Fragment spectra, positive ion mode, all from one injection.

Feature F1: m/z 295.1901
strong (>30%): 157.0493 [C7H9O4+ (C10H18 lost)]
medium (5-30%): 209.1169 [C12H17O3+ (C5H10O lost)] 158.0530 149.0232 [C8H5O3+ (C9H22O lost)] 129.0180 [C5H5O4+ (C12H22 lost)] 115.0387 [C5H7O3+ (C12H20O lost)]
weak (<5%): 163.1114 [C11H15O+ (C6H12O3 lost)] 127.1116 [C8H15O+ (C9H12O3 lost)] 95.0853 [C7H11+]
What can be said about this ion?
Likely formula C17H26O4 ([M+H]+, ion C17H27O4+). Estimated probability 0.72. RT = 588 s

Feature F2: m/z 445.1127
strong (>30%): 399.1067 [C21H19O8+ (CH2O2 lost)] 381.0960 [C21H17O7+ (CH2O2 + H2O lost)] 311.0542 [C17H11O6+ (C5H10O4 lost)] 299.0906 [C17H15O5+ (C5H6O5 lost)] 273.0751 [C15H13O5+ (C7H8O5 lost)]
medium (5-30%): 445.1081 [C22H21O10+ (precursor)] 427.1018 [C22H19O9+ (H2O lost)] 329.0657 [C17H13O7+ (C5H8O3 lost)] 312.0585 272.0664
Best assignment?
Likely formula C22H20O10 ([M+H]+, ion C22H21O10+). Estimated probability 0.86. RT = 589 s

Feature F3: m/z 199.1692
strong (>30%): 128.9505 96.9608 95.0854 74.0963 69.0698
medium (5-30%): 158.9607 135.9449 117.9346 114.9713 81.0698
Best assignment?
Likely formula C12H22O2 ([M+H]+, ion C12H23O2+). Some main peaks are unassigned, so the spectrum may be mixed. RT = 589 s

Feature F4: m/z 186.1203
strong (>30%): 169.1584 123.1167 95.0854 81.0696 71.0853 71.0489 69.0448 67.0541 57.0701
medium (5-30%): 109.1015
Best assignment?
Best ion formula, uncertain: C10H17O3+. What was isolated is the M+1 isotope of that ion. Estimated probability 0.57. RT = 590 s

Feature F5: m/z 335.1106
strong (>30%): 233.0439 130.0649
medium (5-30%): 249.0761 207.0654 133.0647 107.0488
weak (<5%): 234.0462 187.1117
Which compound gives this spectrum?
By mass alone: 130.0649 C9H8N+, 107.0488 C7H7O+. Possible markers: 130.0649 (indole methylene). Formula: undetermined. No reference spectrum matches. RT = 590 s

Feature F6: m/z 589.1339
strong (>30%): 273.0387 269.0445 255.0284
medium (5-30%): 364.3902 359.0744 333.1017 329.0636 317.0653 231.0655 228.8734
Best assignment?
Tentative formulas, best first: C31H25O12+ 0.75. If right, neutral C31H24O12, [M+H]+. Assuming C31H25O12+: peaks explained: 359.0744 C18H15O8+, 317.0653 C16H13O7+, 273.0387 C14H9O6+, 269.0445 C15H9O5+, 231.0655 C13H11O4+. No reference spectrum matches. RT = 590 s

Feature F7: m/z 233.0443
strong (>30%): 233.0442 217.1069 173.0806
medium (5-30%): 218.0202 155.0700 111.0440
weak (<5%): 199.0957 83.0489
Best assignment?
Likely formula C12H8O5 ([M+H]+, ion C12H9O5+). RT = 591 s

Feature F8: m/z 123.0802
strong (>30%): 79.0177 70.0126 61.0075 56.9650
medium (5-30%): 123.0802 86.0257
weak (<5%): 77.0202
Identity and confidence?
Likely formula C8H10O ([M+H]+, ion C8H11O+). Some main peaks are unassigned, so the spectrum may be mixed. RT = 591 s

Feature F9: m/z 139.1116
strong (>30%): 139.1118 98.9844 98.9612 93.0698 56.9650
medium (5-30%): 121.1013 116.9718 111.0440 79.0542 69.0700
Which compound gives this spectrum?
The ion is C9H15O+. Some main peaks are unassigned, so the spectrum may be mixed. RT = 591 s

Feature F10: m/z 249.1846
strong (>30%): 231.0649 161.0958 [C11H13O+ (C5H12O lost)]
medium (5-30%): 232.0688 176.1192 162.0999 160.1244 118.0774 [C9H10+•]
What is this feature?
Likely formula C16H24O2 ([M+H]+, ion C16H25O2+). Estimated probability 0.74. RT = 592 s

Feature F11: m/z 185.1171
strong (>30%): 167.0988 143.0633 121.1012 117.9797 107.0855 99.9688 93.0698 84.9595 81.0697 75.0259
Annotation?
Best ion formula, uncertain: C10H17O3+. This scan alone may not settle the call. Some main peaks are unassigned, so the spectrum may be mixed. RT = 592 s

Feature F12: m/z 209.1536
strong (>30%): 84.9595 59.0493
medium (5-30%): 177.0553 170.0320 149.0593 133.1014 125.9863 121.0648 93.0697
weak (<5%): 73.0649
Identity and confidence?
The ion is C13H21O2+. This scan alone may not settle the call. Some main peaks are unassigned, so the spectrum may be mixed. RT = 593 s

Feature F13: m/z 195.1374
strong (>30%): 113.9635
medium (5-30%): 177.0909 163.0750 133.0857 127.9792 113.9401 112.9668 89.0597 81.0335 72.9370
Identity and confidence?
Likely formula C12H18O2 ([M+H]+, ion C12H19O2+). Some main peaks are unassigned, so the spectrum may be mixed. RT = 593 s

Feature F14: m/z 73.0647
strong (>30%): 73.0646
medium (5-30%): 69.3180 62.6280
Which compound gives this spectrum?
The ion is C4H9O+. This scan alone may not settle the call. RT = 593 s

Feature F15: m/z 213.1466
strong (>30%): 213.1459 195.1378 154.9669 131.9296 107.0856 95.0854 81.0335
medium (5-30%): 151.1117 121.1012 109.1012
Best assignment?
By mass alone: 151.1117 C10H15O+, 121.1012 C9H13+, 109.1012 C8H13+, 95.0854 C7H11+, 81.0335 C5H5O+. Formula: undetermined. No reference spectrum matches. RT = 595 s

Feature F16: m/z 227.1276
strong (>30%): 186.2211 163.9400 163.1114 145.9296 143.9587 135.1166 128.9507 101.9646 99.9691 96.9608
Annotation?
Reads as inorganic or metal-containing ion. Estimated probability 0.80. RT = 595 s

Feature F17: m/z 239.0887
strong (>30%): 163.0749 [C10H11O2+ (H5NaO3 lost)] 105.0334 [C7H5O+ (C3H11NaO4 lost)] 59.0493 [C3H7O+ (C7H9NaO4 lost)]
medium (5-30%): 239.0895 [C10H16NaO5+ (precursor)] 200.0057 190.9999 183.0303 174.0259 165.0202 123.0806 [C8H11O+ (C2H5NaO4 lost)]
Identity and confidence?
[M+Na]+ of C10H16O5; best candidate, uncertain: Lactone G (AA-DEG), O=C1CCCCC(=O)OCCOCCO1. Another ion of the same compound would help confirm this. Estimated probability 0.63. RT = 595 s

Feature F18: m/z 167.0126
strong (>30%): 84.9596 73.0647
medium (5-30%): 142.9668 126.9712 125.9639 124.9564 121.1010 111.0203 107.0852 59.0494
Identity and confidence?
By mass alone: 59.0494 C3H7O+. Formula: undetermined. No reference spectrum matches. RT = 596 s

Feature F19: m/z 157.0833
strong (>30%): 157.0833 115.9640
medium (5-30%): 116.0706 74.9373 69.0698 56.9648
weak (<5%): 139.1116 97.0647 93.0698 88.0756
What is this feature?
Best ion formula, uncertain: C6H14NaO3+. The call may need more than this one scan. RT = 597 s

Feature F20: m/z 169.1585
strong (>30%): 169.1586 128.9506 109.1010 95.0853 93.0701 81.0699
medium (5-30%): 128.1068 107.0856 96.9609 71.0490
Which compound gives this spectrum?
Likely formula C11H20O ([M+H]+, ion C11H21O+). RT = 597 s

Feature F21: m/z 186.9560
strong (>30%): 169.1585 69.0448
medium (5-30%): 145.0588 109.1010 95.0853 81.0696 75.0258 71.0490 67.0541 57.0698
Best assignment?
Formula: undetermined. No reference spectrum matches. RT = 597 s

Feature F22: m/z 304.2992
strong (>30%): 304.2990 [C21H38N+ (precursor)] 286.2189 212.2368 [C14H30N+ (C7H8 lost)] 91.0540 [C7H7+]
medium (5-30%): 111.1165 [C8H15+ (C13H23N lost)] 75.0258 69.0699 [C5H9+] 58.0652 [C3H8N+]
weak (<5%): 161.1940 137.0592
What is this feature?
The ion is C21H38N+. Class: Benzene and substituted derivatives. Estimated probability 1.00. RT = 598 s

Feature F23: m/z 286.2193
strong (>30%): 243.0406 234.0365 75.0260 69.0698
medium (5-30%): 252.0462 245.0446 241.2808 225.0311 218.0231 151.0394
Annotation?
By mass alone: 69.0698 C5H9+. Formula: undetermined. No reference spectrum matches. RT = 601 s

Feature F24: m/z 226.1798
strong (>30%): 208.1694 [C13H22NO+ (H2O lost)] 180.1745 [C12H22N+ (CH2O2 lost)] 163.1475 [C12H19+ (CH5NO2 lost)] 143.9589 117.9795 99.9691 81.0697 [C6H9+ (C7H15NO2 lost)]
medium (5-30%): 226.1803 [C13H24NO2+ (precursor)] 114.9560 98.9611
Best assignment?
The ion is C13H24NO2+. Estimated probability 0.93. RT = 602 s

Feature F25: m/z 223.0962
strong (>30%): 149.0230 [C8H5O3+ (C4H10O lost)]
medium (5-30%): 182.9614 177.0542 [C10H9O3+ (C2H6O lost)] 141.9583 140.9614 137.9640 113.9635 97.9687 87.0440 [C4H7O2+ (C8H8O2 lost)]
weak (<5%): 150.0267
Which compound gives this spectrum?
[M+H]+ of C12H14O4; best candidate, uncertain: Diethyl phthalate, CCOC(=O)c1ccccc1C(=O)OCC. Class: Benzene and substituted derivatives. Estimated probability 0.63. RT = 603 s.
Possible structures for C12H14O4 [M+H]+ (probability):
0.63 Diethyl phthalate, CCOC(=O)c1ccccc1C(=O)OCC
0.37 something else

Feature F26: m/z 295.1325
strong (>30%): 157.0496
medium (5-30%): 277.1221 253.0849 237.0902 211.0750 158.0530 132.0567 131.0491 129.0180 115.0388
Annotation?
Best ion formula, uncertain: C19H19O3+. Some main peaks are unassigned, so the spectrum may be mixed. RT = 604 s

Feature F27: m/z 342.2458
strong (>30%): 301.1411 240.2318 [C15H30NO+ (C4H6OS lost)] 75.0260 [C3H7S+]
medium (5-30%): 261.0445 226.1806 [C13H24NO2+ (C6H12S lost)] 163.0757 [C10H11O2+ (C9H25NS lost)] 117.0730 [C6H13S+] 105.0334 [C7H5O+] 97.0645 [C6H9O+] 95.0853 [C7H11+]
What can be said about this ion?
Best ion formula, uncertain: C19H36NO2S+. Another ion of the same compound would help confirm this. Estimated probability 0.62. RT = 604 s

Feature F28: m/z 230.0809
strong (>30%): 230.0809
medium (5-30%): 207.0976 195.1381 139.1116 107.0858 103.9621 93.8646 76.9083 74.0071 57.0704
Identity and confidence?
Best ion formula, uncertain: C13H12NO3+. This scan alone may not settle the call. RT = 606 s

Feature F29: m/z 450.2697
strong (>30%): 245.1378 [C12H21O5+] 227.1273 [C12H19O4+] 171.1012 [C9H15O3+] 125.0960 [C8H13O+]
medium (5-30%): 189.1116 [C9H17O4+] 107.0853 [C8H11+] 97.1012 [C7H13+]
weak (<5%): 415.2283 135.0808 [C9H11O+] 83.0854 [C6H11+]
What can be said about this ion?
Best ion formula, uncertain: C21H40NO9+. RT = 606 s

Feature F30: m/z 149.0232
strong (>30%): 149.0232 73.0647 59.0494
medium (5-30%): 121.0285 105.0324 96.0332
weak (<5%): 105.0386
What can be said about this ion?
Best ion formula, uncertain: C8H5O3+. The call may need more than this one scan. Some main peaks are unassigned, so the spectrum may be mixed. RT = 607 s

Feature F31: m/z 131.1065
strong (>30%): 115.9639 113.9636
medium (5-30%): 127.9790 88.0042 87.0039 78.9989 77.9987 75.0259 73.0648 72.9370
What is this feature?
The ion is C7H15O2+. Another ion of the same compound would help confirm this. Some main peaks are unassigned, so the spectrum may be mixed. RT = 607 s

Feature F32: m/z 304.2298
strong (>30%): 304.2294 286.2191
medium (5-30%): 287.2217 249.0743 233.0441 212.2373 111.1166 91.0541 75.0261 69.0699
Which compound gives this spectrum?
Mass differences fit H2O to 286.2191. By mass alone: 111.1166 C8H15+, 91.0541 C7H7+, 69.0699 C5H9+. Tentative formulas, best first: C16H34NO2S+ 0.30. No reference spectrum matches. RT = 607 s

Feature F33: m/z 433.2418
strong (>30%): 245.1380 [C12H21O5+ (C9H16O4 lost)] 227.1272 [C12H19O4+] 171.1011 [C9H15O3+] 125.0961 [C8H13O+] 97.1010 [C7H13+]
medium (5-30%): 282.1113 189.1126 [C9H17O4+] 132.9877 107.0854 [C8H11+] 55.0543 [C4H7+]
Best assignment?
Best ion formula, uncertain: C21H37O9+. RT = 608 s

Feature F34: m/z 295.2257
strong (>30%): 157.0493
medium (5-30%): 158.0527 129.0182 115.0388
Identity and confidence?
Best ion formula, uncertain: C18H31O3+. This scan alone may not settle the call. Some main peaks are unassigned, so the spectrum may be mixed. RT = 608 s

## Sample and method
The study covers: Aspergillaceae sp., Meruliaceae sp.
Acquired on: Q Exactive Plus
Run details: extract: ethanol swab extract; material: surface swab of wetted wood coupon (microbial growth); method: reverse phase LC-MS/MS, Q Exactive Plus
Title: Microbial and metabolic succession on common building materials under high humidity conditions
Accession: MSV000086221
